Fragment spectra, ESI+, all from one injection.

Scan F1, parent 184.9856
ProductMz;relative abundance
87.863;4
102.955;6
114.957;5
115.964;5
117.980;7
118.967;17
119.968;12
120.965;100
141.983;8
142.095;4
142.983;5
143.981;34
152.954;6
Likely inorganic or metal-containing ion. Estimated probability 0.80. It comes off at 10.6 min.

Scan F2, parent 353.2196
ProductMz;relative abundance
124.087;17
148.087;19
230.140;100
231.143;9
Tentative composition C18H25N8+. Another ion of the same compound would help confirm this. Estimated probability 0.70. It comes off at 11.9 min.
Annotated peaks: 230.140: C12H16N5+; 148.087: C8H10N3+; 124.087: C6H10N3+

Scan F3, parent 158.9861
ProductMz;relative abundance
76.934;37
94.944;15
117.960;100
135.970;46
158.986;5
Likely inorganic or metal-containing ion. Estimated probability 0.80. It comes off at 11.9 min.

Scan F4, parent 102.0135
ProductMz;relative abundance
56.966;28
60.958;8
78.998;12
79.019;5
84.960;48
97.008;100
Likely inorganic or metal-containing ion. Estimated probability 0.80. It comes off at 12.4 min.

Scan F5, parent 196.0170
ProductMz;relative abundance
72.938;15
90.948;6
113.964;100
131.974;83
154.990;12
Likely inorganic or metal-containing ion. Estimated probability 0.80. It comes off at 12.0 min.

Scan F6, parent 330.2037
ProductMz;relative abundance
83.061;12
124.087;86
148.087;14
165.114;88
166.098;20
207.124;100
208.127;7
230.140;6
Tentative composition C16H24N7O+. Another ion of the same compound would help confirm this. Estimated probability 0.54. It comes off at 11.8 min.
Annotated peaks: 230.140: C12H16N5+; 207.124: C10H15N4O+; 166.098: C8H12N3O+; 165.114: C8H13N4+; 148.087: C8H10N3+; 124.087: C6H10N3+; 83.061: C4H7N2+

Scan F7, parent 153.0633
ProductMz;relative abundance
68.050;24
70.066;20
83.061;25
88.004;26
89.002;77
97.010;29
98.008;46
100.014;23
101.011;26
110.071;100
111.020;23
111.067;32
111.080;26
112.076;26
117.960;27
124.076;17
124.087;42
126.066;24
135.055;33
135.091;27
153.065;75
Unknown. It comes off at 11.7 min.

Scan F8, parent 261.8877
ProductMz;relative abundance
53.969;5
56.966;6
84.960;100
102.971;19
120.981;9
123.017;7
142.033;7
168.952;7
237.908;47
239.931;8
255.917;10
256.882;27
Likely inorganic or metal-containing ion. Estimated probability 0.80. It comes off at 12.1 min.

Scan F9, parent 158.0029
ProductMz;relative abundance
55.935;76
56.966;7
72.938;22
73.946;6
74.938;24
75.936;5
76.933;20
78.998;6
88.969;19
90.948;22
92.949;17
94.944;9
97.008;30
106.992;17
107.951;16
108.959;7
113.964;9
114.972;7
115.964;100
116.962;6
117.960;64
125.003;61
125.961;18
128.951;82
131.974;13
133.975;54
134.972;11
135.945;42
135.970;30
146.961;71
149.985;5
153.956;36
Likely inorganic or metal-containing ion. Estimated probability 0.80. It comes off at 12.2 min.

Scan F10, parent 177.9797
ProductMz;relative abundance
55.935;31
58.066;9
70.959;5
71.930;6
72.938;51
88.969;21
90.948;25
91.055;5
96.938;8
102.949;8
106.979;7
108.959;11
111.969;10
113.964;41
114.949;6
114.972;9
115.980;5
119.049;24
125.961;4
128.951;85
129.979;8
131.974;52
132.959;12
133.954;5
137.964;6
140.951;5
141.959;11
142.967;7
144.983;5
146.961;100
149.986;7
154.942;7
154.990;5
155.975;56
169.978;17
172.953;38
Likely inorganic or metal-containing ion. Estimated probability 0.80. It comes off at 12.0 min.

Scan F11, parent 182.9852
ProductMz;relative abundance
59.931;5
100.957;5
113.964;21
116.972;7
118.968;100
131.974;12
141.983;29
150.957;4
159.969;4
Likely inorganic or metal-containing ion. Estimated probability 0.80. It comes off at 11.9 min.

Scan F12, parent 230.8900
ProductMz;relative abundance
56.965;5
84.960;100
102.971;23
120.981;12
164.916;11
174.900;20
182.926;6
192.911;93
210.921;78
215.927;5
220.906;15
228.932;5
Likely inorganic or metal-containing ion. Estimated probability 0.80. It comes off at 12.0 min.

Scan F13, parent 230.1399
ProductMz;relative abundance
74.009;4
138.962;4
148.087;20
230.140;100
Likely formula C12H15N5 ([M+H]+, ion C12H16N5+). Estimated probability 0.85. It comes off at 11.7 min.
Annotated peaks: 230.140: precursor; 148.087: C8H10N3+ (C4H6N2 lost)

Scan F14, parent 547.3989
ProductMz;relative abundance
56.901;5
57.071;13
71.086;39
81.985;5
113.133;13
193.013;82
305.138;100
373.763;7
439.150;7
Likely formula C33H54O6 ([M+H]+, ion C33H55O6+). Class: Benzene and substituted derivatives. Estimated probability 0.99. It comes off at 10.1 min.
Annotated peaks: 305.138: C17H21O5+; 193.013: C9H5O5+; 113.133: C8H17+; 71.086: C5H11+; 57.071: C4H9+
Possible structures for C33H54O6 [M+H]+ (probability): Tris(2-ethylhexyl)trimellitate, CCCCC(CC)COC(=O)c1ccc(C(=O)OCC(CC)CCCC)c(C(=O)OCC(CC)CCCC)c1: 30%; tris(6-methylheptyl) benzene-1,2,4-tricarboxylate, CC(C)CCCCCOC(=O)c1ccc(C(=O)OCCCCCC(C)C)c(C(=O)OCCCCCC(C)C)c1: 12%; trioctyl benzene-1,2,4-tricarboxylate, CCCCCCCCOC(=O)c1ccc(C(=O)OCCCCCCCC)c(C(=O)OCCCCCCCC)c1: 11%; tris(2-ethylhexyl) benzene-1,2,3-tricarboxylate, CCCCC(CC)COC(=O)c1cccc(C(=O)OCC(CC)CCCC)c1C(=O)OCC(CC)CCCC: 4%; tris(6-methylheptyl) benzene-1,2,3-tricarboxylate, CC(C)CCCCCOC(=O)c1cccc(C(=O)OCCCCCC(C)C)c1C(=O)OCCCCCC(C)C: 4%; none of these: 39%

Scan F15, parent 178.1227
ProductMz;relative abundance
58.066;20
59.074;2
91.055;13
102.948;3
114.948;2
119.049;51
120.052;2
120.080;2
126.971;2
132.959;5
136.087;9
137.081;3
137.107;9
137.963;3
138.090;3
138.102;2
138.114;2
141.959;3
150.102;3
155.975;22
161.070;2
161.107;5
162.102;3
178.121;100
Neutral losses: C3H9N to 119.049. It comes off at 11.8 min.

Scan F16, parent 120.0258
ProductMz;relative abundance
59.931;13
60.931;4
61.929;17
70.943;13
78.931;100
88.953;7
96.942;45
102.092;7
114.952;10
Likely inorganic or metal-containing ion. Estimated probability 0.80. It comes off at 11.9 min.

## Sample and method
MS platform: Q Exactive
Study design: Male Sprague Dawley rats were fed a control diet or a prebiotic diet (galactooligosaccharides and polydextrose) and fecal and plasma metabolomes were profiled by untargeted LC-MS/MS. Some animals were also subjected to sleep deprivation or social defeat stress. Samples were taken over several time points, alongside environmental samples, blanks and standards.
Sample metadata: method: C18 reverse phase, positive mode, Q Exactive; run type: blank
Study: ONR Primary - Stool and Plasma
MassIVE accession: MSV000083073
